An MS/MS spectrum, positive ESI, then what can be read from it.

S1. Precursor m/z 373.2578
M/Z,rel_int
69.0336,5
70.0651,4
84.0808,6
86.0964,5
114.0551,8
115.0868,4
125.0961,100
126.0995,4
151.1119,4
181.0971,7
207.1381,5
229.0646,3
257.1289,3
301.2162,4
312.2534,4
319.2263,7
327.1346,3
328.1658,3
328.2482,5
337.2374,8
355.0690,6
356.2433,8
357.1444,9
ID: By mass alone: 125.0961 C8H13O+, 114.0551 C5H8NO2+, 86.0964 C5H12N+, 84.0808 C5H10N+, 69.0336 C4H5O+. Formula candidates: C20H37O6+ (score 0.15, explains 40%). Observed at 548 s.

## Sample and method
Source: Micromonospora chokoriensis
Mass spectrometer: Q Exactive
Run details: extract: Bligh and Dyer extraction, lower layer, methanol reconstituted; medium: A1 agar; method: Q Exactive
Data set: Micromonospora DesFerrioxamines
